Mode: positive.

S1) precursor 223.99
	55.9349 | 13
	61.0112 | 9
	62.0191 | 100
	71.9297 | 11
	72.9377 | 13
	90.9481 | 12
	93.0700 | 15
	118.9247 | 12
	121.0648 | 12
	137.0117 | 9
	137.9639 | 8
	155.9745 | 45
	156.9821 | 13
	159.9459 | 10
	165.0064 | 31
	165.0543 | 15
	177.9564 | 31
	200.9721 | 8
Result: Reads as inorganic or metal-containing ion. A better scan would help confirm this. Retention time: 216 s.

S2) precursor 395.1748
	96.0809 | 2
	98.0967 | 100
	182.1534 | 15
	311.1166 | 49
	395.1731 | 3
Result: Low-mass fragments fit 98.0967 C6H12N+. Retention time: 216 s.

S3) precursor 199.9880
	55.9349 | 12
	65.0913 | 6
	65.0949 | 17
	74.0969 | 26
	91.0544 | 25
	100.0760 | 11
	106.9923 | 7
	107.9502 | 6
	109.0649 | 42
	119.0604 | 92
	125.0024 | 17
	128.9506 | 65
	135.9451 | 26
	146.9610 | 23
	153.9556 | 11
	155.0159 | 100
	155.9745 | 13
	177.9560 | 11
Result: Probably not a sample metabolite as such: iron adduct ion, FeC6H7N3Na+. Retention time: 217 s.

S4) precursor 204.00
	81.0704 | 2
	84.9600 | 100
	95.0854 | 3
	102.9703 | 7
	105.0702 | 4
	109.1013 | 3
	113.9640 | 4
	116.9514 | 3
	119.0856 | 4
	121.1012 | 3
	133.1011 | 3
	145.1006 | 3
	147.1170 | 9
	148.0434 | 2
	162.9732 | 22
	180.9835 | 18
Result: Reads as inorganic or metal-containing ion. Retention time: 217 s.

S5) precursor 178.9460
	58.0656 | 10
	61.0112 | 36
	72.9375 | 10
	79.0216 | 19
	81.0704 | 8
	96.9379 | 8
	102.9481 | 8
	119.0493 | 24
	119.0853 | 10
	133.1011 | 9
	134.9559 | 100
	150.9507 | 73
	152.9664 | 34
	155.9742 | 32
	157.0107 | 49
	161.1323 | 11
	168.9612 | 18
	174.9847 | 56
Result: Reads as inorganic or metal-containing ion. Retention time: 217 s.

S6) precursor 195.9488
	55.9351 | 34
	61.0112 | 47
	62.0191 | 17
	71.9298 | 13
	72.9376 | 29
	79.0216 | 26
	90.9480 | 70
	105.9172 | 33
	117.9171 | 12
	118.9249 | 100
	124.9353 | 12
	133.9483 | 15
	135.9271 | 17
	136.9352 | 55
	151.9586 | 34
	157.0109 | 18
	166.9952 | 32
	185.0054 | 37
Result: Reads as inorganic or metal-containing ion. Retention time: 217 s.

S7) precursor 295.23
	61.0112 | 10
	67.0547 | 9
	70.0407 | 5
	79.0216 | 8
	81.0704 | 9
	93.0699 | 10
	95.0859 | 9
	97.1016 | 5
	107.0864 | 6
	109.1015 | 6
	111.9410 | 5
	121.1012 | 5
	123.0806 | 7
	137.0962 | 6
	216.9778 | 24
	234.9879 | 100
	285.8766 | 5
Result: Low-mass fragments fit 95.0859 C7H11+, 93.0699 C7H9+, 81.0704 C6H9+, 67.0547 C5H7+. Retention time: 217 s.

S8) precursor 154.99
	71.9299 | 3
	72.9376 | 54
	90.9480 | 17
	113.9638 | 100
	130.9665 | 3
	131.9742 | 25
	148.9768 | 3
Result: Reads as inorganic or metal-containing ion. Retention time: 218 s.

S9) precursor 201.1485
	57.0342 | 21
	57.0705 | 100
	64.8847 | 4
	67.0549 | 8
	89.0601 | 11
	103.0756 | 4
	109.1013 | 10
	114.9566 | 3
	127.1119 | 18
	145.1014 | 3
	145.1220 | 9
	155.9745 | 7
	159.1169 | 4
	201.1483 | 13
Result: Low-mass fragments fit 127.1119 C8H15O+, 109.1013 C8H13+, 89.0601 C4H9O2+, 57.0705 C4H9+. Retention time: 218 s.

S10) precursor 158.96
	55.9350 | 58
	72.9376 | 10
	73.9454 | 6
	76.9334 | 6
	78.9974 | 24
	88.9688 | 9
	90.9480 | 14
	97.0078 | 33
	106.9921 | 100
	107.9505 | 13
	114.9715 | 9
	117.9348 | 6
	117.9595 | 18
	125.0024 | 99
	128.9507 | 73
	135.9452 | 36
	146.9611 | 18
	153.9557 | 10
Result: Reads as inorganic or metal-containing ion. Retention time: 219 s.

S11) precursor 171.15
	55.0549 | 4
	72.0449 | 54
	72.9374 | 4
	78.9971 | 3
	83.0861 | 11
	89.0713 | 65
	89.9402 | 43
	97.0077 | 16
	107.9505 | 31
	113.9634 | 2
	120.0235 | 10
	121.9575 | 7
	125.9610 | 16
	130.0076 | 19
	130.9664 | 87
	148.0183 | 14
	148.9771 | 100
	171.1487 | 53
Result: Low-mass fragments fit 89.0713 C3H9N2O+, 83.0861 C6H11+, 72.0449 C3H6NO+. Retention time: 219 s.

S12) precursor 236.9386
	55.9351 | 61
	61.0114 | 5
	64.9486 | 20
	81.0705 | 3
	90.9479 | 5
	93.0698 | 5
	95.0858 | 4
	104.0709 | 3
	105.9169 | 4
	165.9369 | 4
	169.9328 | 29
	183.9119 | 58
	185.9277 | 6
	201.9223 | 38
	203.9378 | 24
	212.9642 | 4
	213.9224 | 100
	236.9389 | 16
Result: Reads as inorganic or metal-containing ion. Retention time: 219 s.

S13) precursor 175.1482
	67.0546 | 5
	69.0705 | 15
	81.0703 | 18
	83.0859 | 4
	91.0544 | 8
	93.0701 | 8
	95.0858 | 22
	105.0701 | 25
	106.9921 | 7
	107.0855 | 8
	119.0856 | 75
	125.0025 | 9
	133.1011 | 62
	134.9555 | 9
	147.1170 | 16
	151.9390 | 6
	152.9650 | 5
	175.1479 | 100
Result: Low-mass fragments fit 147.1170 C11H15+, 133.1011 C10H13+, 119.0856 C9H11+, 107.0855 C8H11+, 105.0701 C8H9+, 95.0858 C7H11+, 93.0701 C7H9+, 91.0544 C7H7+, 83.0859 C6H11+, 81.0703 C6H9+, 69.0705 C5H9+, 67.0546 C5H7+. Retention time: 220 s.

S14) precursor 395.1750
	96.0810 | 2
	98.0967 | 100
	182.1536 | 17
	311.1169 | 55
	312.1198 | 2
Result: Low-mass fragments fit 98.0967 C6H12N+. Retention time: 220 s.

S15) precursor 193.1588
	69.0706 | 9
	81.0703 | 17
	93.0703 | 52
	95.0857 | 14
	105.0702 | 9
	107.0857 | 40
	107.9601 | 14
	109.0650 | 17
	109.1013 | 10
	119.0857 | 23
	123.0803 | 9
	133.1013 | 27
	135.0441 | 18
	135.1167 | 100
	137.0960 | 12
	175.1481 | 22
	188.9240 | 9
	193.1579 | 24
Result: Low-mass fragments fit 137.0960 C9H13O+, 135.1167 C10H15+, 133.1013 C10H13+, 123.0803 C8H11O+, 119.0857 C9H11+, 109.1013 C8H13+, 109.0650 C7H9O+, 107.0857 C8H11+, 105.0702 C8H9+, 95.0857 C7H11+, 93.0703 C7H9+, 81.0703 C6H9+. Retention time: 220 s.

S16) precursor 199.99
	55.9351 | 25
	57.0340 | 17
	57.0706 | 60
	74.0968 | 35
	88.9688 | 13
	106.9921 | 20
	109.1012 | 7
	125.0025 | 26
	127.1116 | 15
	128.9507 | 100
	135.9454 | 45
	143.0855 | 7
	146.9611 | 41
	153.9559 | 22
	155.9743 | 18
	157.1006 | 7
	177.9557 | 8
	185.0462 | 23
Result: Probably not a sample metabolite as such: iron adduct ion, FeC4H13O3Cl+. A better scan would help confirm this. Retention time: 220 s.

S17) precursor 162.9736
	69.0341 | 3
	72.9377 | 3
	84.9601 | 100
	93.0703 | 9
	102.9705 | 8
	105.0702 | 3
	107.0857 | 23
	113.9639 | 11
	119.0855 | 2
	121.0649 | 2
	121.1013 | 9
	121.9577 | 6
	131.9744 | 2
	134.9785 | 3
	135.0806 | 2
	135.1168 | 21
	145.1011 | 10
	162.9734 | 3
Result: Reads as inorganic or metal-containing ion. Retention time: 221 s.

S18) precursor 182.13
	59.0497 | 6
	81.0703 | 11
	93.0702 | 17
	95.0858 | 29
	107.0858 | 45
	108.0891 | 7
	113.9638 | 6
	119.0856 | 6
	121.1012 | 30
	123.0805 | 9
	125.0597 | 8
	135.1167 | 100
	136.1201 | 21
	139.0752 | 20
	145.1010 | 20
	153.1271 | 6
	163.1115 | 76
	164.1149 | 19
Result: Low-mass fragments fit 135.1167 C10H15+, 125.0597 C7H9O2+, 123.0805 C8H11O+, 107.0858 C8H11+, 95.0858 C7H11+, 93.0702 C7H9+, 81.0703 C6H9+, 59.0497 C3H7O+. Retention time: 221 s.

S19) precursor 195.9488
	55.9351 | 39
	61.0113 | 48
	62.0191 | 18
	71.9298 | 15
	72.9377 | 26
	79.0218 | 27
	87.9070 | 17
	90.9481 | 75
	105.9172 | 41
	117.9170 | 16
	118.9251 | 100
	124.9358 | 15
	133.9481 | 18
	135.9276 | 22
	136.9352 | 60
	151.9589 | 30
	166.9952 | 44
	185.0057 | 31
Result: Reads as inorganic or metal-containing ion. Retention time: 221 s.

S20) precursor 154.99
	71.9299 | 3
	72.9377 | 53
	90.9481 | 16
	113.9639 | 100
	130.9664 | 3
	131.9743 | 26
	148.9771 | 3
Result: Reads as inorganic or metal-containing ion. Retention time: 221 s.

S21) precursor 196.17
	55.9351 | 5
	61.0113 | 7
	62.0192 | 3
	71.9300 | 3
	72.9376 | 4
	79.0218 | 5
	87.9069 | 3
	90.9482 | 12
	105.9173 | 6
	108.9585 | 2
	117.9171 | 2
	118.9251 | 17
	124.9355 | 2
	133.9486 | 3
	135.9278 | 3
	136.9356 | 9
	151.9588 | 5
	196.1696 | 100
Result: Unknown. Retention time: 222 s.

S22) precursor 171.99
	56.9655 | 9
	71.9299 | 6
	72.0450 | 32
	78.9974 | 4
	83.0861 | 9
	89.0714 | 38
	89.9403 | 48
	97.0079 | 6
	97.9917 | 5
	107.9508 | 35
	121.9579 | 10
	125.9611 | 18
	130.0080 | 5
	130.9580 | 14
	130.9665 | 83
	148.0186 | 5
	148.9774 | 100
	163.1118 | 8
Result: Reads as inorganic or metal-containing ion. Retention time: 222 s.

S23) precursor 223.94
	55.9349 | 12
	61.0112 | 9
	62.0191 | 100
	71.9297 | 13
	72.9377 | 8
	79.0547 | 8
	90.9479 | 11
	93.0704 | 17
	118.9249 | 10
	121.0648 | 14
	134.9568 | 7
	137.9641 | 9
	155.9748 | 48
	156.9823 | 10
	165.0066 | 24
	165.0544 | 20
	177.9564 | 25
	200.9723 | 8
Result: Not annotated. Retention time: 223 s.

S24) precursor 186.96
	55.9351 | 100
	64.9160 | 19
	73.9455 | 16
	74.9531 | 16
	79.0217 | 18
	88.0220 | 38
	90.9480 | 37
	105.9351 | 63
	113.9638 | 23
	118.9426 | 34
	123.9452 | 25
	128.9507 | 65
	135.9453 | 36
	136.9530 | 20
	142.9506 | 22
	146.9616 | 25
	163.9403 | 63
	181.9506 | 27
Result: Reads as inorganic or metal-containing ion. Retention time: 223 s.

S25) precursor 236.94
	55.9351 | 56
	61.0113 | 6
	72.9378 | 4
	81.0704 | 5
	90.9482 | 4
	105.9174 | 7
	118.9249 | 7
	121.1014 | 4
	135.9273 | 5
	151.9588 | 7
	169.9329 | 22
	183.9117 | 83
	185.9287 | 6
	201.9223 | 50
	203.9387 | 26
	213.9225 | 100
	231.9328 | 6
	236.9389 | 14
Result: Reads as inorganic or metal-containing ion. Retention time: 223 s.

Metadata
Source: Euphorbiaceae
Mass spectrometer: Q-Exactive Plus
Study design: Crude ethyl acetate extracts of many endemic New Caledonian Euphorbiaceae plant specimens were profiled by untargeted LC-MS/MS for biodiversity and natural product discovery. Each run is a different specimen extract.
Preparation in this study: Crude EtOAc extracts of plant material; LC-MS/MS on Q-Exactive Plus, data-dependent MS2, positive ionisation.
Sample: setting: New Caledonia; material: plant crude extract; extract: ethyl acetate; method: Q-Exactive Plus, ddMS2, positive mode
Data set: New Caledonian Euphorbiaceae part2
